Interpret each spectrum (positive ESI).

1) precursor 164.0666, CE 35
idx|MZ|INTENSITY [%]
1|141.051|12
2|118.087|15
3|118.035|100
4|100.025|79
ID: Reads as magnesium adduct ion (MgC6H10N3O+). This scan alone may not settle the call. Confidence 0.88. RT 910 s.

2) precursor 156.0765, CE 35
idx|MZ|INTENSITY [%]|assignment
1|156.077|24|C6H10N3O2+ precursor
2|110.072|100|C5H8N3+
3|95.061|14|C5H7N2+
4|64.024|4|
ID: Ion C6H10N3O2+, likely [M+H]+ of C6H9N3O2; structure open. Confidence 0.77. RT 914 s.
Possible structures for C6H9N3O2 [M+H]+ (probability): histidine, NC(Cc1c[nH]cn1)C(=O)O: 0.33; 3-Imidazolyl-alanine, NC(Cc1ncc[nH]1)C(=O)O: 0.06; Cc1ncc(N)n1CC(=O)O (in silico): 0.03; none of these: 0.58

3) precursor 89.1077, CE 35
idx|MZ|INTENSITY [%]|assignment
1|72.081|100|C4H10N+
ID: Likely Putrescine, NCCCCN (C4H12N2, [M+H]+). Confidence 0.90. RT 914 s.
Possible structures for C4H12N2 [M+H]+ (probability): Putrescine, NCCCCN: 0.90; none of these: 0.10

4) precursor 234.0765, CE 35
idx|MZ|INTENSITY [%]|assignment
1|234.075|32|C7H17NNaO4S+ precursor
2|217.107|12|
3|173.081|9|
4|155.071|6|
5|144.993|100|C3H6NaO3S+
6|112.073|16|C4H11NNaO+
7|111.045|5|C6H7O2+
8|103.911|3|
ID: [M+Na]+ of C7H17NO4S; best candidate, uncertain: C[N+](C)(CCO)CCCS(=O)(=O)[O-]. Likely class: Organic sulfonic acids and derivatives. Confidence 0.59. RT 918 s.
Possible structures for C7H17NO4S [M+Na]+ (probability): C[N+](C)(CCO)CCCS(=O)(=O)[O-]: 0.59; none of these: 0.41

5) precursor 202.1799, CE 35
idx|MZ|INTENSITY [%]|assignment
1|202.180|100|C11H24NO2+ precursor
2|169.025|3|
3|149.017|2|
4|132.101|2|C6H14NO2+
5|123.117|3|C9H15+
6|115.135|3|
7|102.092|39|C5H12NO+
8|69.088|2|
9|62.061|7|C2H8NO+
ID: Likely 4-Hydroxy-1-(2-hydroxyethyl)-2,2,6,6-tetramethylpiperidine, CC1(C)CC(O)CC(C)(C)N1CCO (C11H23NO2, [M+H]+). Likely class: Piperidines. Confidence 0.76. RT 921 s.
Possible structures for C11H23NO2 [M+H]+ (probability): 4-Hydroxy-1-(2-hydroxyethyl)-2,2,6,6-tetramethylpiperidine, CC1(C)CC(O)CC(C)(C)N1CCO: 0.76; 1-(2-hydroxyethyl)-2,2,5,6-tetramethylpiperidin-4-ol, CC1C(O)CC(C)(C)N(CCO)C1C: 0.04; 1-(2-hydroxyethyl)-2,2,5,5-tetramethylpiperidin-4-ol, CC1(C)CN(CCO)C(C)(C)CC1O: 0.04; none of these: 0.16

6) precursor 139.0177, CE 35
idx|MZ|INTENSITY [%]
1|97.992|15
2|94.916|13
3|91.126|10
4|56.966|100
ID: Likely inorganic or metal-containing ion. Confidence 0.65. RT 921 s.

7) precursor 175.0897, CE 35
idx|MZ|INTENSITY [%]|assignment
1|175.090|6|C7H15N2OS+ precursor
2|158.093|6|
3|130.098|11|
4|130.032|100|C5H8NOS+
5|116.071|29|
6|88.022|85|C3H6NS+
7|86.007|5|C3H4NS+
8|70.066|25|C4H8N+
9|60.056|9|
ID: [M+H]+ of C7H14N2OS; best candidate, uncertain: N,N-dimethylmorpholine-4-carbothioamide, CN(C)C(=S)N1CCOCC1. Confidence 0.56. RT 924 s.
Possible structures for C7H14N2OS [M+H]+ (probability): N,N-dimethylmorpholine-4-carbothioamide, CN(C)C(=S)N1CCOCC1: 0.56; none of these: 0.44

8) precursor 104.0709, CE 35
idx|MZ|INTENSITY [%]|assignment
1|104.071|83|C4H10NO2+ precursor
2|87.045|7|C4H7O2+
3|86.060|100|C4H8NO+
4|74.936|4|
5|62.885|3|
6|61.045|4|
7|58.066|14|C3H8N+
8|57.034|17|C3H5O+
ID: [M+H]+ of C4H9NO2; best candidate, uncertain: 3-aminoisobutanoic acid, CC(CN)C(=O)O. Confidence 0.62. RT 928 s.
Possible structures for C4H9NO2 [M+H]+ (probability): 3-aminoisobutanoic acid, CC(CN)C(=O)O: 0.62; none of these: 0.38

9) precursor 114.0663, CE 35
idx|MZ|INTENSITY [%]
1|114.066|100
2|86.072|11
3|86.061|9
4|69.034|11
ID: Ion C4H8N3O+, likely [M+H]+ of C4H7N3O; structure open. RT 928 s.

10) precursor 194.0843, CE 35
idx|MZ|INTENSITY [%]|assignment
1|194.084|100|C7H16NO3S+ precursor
2|164.802|2|
3|147.080|16|
4|141.021|4|
5|135.044|8|
6|123.011|28|C3H7O3S+
7|87.044|2|C4H7O2+
8|72.081|51|C4H10N+
9|71.074|4|
10|65.018|1|
ID: Tentative composition C7H16NO3S+. Confidence 0.77. RT 931 s.

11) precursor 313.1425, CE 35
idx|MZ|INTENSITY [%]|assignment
1|193.134|5|
2|149.023|45|C8H5O3+
3|91.078|2|
4|91.055|100|C7H7+
ID: [M+H]+ of C19H20O4; probably Benzyl butyl phthalate, CCCCOC(=O)c1ccccc1C(=O)OCc1ccccc1 or a near isomer. Likely class: Benzene and substituted derivatives. Confidence 0.86. RT 931 s.
Possible structures for C19H20O4 [M+H]+ (probability): Benzyl butyl phthalate, CCCCOC(=O)c1ccccc1C(=O)OCc1ccccc1: 0.86; none of these: 0.14

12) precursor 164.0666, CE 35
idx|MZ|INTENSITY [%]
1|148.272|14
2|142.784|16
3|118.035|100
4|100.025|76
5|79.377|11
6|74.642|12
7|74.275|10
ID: Reads as magnesium adduct ion (MgC6H10N3O+). This scan alone may not settle the call. Confidence 0.85. RT 935 s.

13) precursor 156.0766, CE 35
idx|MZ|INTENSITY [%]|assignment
1|156.078|25|C6H10N3O2+ precursor
2|110.072|100|C5H8N3+
3|95.061|9|C5H7N2+
4|81.950|6|
5|64.996|5|
ID: Ion C6H10N3O2+, likely [M+H]+ of C6H9N3O2; structure open. Confidence 0.72. RT 938 s.
Possible structures for C6H9N3O2 [M+H]+ (probability): histidine, NC(Cc1c[nH]cn1)C(=O)O: 0.38; 3-(1-Pyrazolyl)-alanine, NC(Cn1cccn1)C(=O)O: 0.04; Cc1ncc(N)n1CC(=O)O (in silico): 0.04; none of these: 0.54

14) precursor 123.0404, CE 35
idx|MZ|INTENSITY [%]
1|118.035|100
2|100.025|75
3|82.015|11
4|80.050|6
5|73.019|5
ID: Reads as magnesium adduct ion (MgC4H7N2O+). Confidence 0.90. RT 938 s.

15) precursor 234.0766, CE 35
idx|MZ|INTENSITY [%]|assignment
1|234.076|35|C7H17NNaO4S+ precursor
2|217.109|7|
3|173.081|7|
4|163.004|6|C3H8NaO4S+
5|155.070|6|
6|144.993|100|C3H6NaO3S+
7|112.074|15|C4H11NNaO+
8|111.045|3|
9|65.095|3|
ID: [M+Na]+ of C7H17NO4S; best candidate, uncertain: C[N+](C)(CCO)CCCS(=O)(=O)[O-]. Likely class: Organic sulfonic acids and derivatives. Confidence 0.59. RT 942 s.
Possible structures for C7H17NO4S [M+Na]+ (probability): C[N+](C)(CCO)CCCS(=O)(=O)[O-]: 0.59; none of these: 0.41

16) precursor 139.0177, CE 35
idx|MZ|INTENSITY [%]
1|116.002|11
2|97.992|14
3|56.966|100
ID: Reads as calcium adduct ion (CaC4H7N2O+). This scan alone may not settle the call. Confidence 0.90. RT 945 s.

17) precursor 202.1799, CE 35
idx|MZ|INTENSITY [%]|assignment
1|202.180|100|
2|200.175|3|
3|142.863|4|
4|102.092|43|C5H12NO+
5|66.971|3|
6|66.052|3|
7|62.061|5|C2H8NO+
ID: Likely 4-Hydroxy-1-(2-hydroxyethyl)-2,2,6,6-tetramethylpiperidine, CC1(C)CC(O)CC(C)(C)N1CCO (C11H23NO2, [M+H]+). Confidence 0.75. RT 946 s.
Possible structures for C11H23NO2 [M+H]+ (probability): 4-Hydroxy-1-(2-hydroxyethyl)-2,2,6,6-tetramethylpiperidine, CC1(C)CC(O)CC(C)(C)N1CCO: 0.75; none of these: 0.25

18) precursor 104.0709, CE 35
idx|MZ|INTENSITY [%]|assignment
1|104.071|76|C4H10NO2+ precursor
2|87.045|10|C4H7O2+
3|86.061|100|C4H8NO+
4|75.045|5|C3H7O2+
5|58.066|15|C3H8N+
6|57.034|20|C3H5O+
ID: [M+H]+ of C4H9NO2; best candidate, uncertain: 3-aminoisobutanoic acid, CC(CN)C(=O)O. Confidence 0.62. RT 952 s.
Possible structures for C4H9NO2 [M+H]+ (probability): 3-aminoisobutanoic acid, CC(CN)C(=O)O: 0.62; none of these: 0.38

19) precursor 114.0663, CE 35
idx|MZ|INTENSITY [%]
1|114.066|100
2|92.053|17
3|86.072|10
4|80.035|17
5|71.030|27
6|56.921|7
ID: Tentative composition C4H8N3O+. Another ion of the same compound would help confirm this. RT 952 s.

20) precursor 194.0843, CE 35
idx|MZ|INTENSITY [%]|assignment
1|194.084|100|C7H16NO3S+ precursor
2|176.961|3|
3|147.080|16|
4|141.022|6|
5|135.044|8|
6|123.011|29|C3H7O3S+
7|116.853|1|
8|87.044|3|C4H7O2+
9|80.947|2|
10|72.081|55|C4H10N+
11|71.074|4|
12|59.050|2|
ID: Tentative composition C7H16NO3S+. Confidence 0.77. RT 956 s.

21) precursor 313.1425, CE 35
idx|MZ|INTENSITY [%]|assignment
1|239.140|2|
2|193.134|5|
3|149.023|39|C8H5O3+
4|91.055|100|C7H7+
5|91.032|2|
ID: [M+H]+ of C19H20O4; probably Benzyl butyl phthalate, CCCCOC(=O)c1ccccc1C(=O)OCc1ccccc1 or a near isomer. Likely class: Benzene and substituted derivatives. Confidence 0.86. RT 956 s.
Possible structures for C19H20O4 [M+H]+ (probability): Benzyl butyl phthalate, CCCCOC(=O)c1ccccc1C(=O)OCc1ccccc1: 0.86; none of these: 0.14

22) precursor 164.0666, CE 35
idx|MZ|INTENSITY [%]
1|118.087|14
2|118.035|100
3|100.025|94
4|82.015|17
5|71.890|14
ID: Reads as magnesium adduct ion (MgC6H10N3O+). Confidence 0.65. RT 959 s.

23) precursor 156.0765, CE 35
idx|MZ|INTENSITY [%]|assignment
1|156.078|26|C6H10N3O2+ precursor
2|128.097|8|
3|110.072|100|C5H8N3+
4|98.027|8|
5|95.061|15|C5H7N2+
ID: Ion C6H10N3O2+, likely [M+H]+ of C6H9N3O2; structure open. Confidence 0.72. RT 963 s.
Possible structures for C6H9N3O2 [M+H]+ (probability): histidine, NC(Cc1c[nH]cn1)C(=O)O: 0.38; 3-Imidazolyl-alanine, NC(Cc1ncc[nH]1)C(=O)O: 0.07; Cc1ncc(N)n1CC(=O)O (in silico): 0.03; none of these: 0.52

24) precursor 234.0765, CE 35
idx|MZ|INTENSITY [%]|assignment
1|234.076|38|C7H17NNaO4S+ precursor
2|217.108|13|
3|193.879|4|
4|173.081|13|
5|155.071|7|
6|144.993|100|C3H6NaO3S+
7|112.073|19|C4H11NNaO+
8|53.923|3|
ID: [M+Na]+ of C7H17NO4S; best candidate, uncertain: C[N+](C)(CCO)CCCS(=O)(=O)[O-]. Confidence 0.59. RT 966 s.
Possible structures for C7H17NO4S [M+Na]+ (probability): C[N+](C)(CCO)CCCS(=O)(=O)[O-]: 0.59; none of these: 0.41

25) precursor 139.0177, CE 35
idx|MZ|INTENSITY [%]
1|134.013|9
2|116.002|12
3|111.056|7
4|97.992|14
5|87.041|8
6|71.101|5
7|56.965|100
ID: Reads as calcium adduct ion (CaC4H7N2O+). This scan alone may not settle the call. Confidence 0.90. RT 969 s.

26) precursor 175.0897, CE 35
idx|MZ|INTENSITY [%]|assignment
1|130.912|5|
2|130.032|100|C5H8NOS+
3|116.071|16|
4|104.018|5|
5|88.022|99|C3H6NS+
6|60.057|9|
ID: [M+H]+ of C7H14N2OS; best candidate, uncertain: N,N-dimethylmorpholine-4-carbothioamide, CN(C)C(=S)N1CCOCC1. Confidence 0.58. RT 970 s.
Possible structures for C7H14N2OS [M+H]+ (probability): N,N-dimethylmorpholine-4-carbothioamide, CN(C)C(=S)N1CCOCC1: 0.58; none of these: 0.42

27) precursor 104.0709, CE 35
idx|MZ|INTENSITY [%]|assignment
1|104.071|89|C4H10NO2+ precursor
2|95.066|5|
3|87.044|12|C4H7O2+
4|86.061|100|C4H8NO+
5|58.066|18|C3H8N+
6|57.034|20|C3H5O+
7|54.948|5|
ID: [M+H]+ of C4H9NO2; best candidate, uncertain: 3-aminoisobutanoic acid, CC(CN)C(=O)O. Confidence 0.62. RT 977 s.
Possible structures for C4H9NO2 [M+H]+ (probability): 3-aminoisobutanoic acid, CC(CN)C(=O)O: 0.62; none of these: 0.38

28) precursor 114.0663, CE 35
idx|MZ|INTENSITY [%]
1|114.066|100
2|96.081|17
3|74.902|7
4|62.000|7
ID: Tentative composition C4H8N3O+. This scan alone may not settle the call. The spectrum may be mixed. RT 977 s.

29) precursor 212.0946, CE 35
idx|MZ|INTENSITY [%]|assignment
1|212.095|100|C7H18NO4S+ precursor
2|168.069|3|C5H14NO3S+
3|123.011|5|C3H7O3S+
4|90.092|7|C4H12NO+
5|72.081|2|C4H10N+
6|58.066|1|C3H8N+
ID: Ion formula C7H18NO4S+; adduct and structure open. Likely class: Organic sulfonic acids and derivatives. Confidence 1.00. RT 977 s.
Possible structures for C7H17NO4S [M+H]+ (probability): C[N+](C)(CCO)CCCS(=O)(=O)[O-]: 0.30; none of these: 0.70

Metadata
Sample origin: Mus musculus
Mass spectrometer: Thermo Q Exactive Orbitrap
Health: normal pregnancy (euglycemic)
Time: embryonic day 15
Material: fetal brain
Genotype: wild type dam
Treatment: 13C-glucose infusion of dam for 3 hours
Project: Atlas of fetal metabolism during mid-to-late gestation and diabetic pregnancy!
